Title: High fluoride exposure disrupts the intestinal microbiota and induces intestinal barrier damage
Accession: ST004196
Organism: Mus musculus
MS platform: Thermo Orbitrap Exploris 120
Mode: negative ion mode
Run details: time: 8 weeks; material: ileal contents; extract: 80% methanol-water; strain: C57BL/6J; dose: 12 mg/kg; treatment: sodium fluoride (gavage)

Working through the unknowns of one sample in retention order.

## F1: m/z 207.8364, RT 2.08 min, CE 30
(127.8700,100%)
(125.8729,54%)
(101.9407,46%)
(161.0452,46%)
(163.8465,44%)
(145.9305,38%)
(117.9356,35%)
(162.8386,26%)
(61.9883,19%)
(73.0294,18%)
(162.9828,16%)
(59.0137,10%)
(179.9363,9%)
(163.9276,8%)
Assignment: Likely inorganic or metal-containing ion. (p = 0.80) The spectrum may be mixed.

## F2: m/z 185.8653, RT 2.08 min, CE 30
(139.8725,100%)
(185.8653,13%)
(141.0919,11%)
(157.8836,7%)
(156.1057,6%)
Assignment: Likely inorganic or metal-containing ion. (p = 0.80)

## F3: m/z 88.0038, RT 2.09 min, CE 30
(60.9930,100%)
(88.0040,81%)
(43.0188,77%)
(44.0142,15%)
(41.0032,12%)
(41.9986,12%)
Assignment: Neutral losses: HCN to 60.9930, CO2 to 44.0142, CH2O2 to 41.9986. No confident formula. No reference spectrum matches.

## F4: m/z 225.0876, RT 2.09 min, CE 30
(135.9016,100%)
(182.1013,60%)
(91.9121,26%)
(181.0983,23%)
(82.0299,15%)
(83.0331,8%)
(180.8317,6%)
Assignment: Tentative composition C10H13N2O4-. This scan alone may not settle the call. Much of the strong signal is not assigned to this ion.

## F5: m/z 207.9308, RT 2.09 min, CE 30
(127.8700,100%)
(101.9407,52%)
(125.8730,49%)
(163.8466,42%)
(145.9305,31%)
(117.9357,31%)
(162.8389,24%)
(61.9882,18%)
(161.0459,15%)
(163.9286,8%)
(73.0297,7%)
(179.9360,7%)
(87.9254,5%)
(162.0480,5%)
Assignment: Likely inorganic or metal-containing ion. (p = 0.80) The spectrum may be mixed.

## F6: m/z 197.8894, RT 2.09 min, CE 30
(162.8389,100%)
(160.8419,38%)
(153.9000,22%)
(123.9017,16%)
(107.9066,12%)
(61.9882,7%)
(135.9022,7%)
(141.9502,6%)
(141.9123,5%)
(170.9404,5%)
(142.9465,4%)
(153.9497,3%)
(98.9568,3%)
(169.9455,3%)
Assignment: Likely inorganic or metal-containing ion. (p = 0.80) The spectrum may be mixed.

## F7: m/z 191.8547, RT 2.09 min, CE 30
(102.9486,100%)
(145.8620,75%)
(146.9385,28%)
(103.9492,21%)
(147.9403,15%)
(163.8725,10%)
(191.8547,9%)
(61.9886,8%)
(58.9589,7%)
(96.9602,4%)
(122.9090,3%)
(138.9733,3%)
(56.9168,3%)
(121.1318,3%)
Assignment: Likely inorganic or metal-containing ion. (p = 0.80)

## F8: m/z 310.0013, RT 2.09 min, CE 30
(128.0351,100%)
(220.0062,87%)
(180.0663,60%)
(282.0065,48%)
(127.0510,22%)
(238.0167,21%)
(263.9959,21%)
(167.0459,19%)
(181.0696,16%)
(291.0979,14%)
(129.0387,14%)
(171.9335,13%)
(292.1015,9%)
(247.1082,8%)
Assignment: Neutral losses: CO to 282.0065, CH2O2 to 263.9959. No confident formula. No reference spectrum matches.
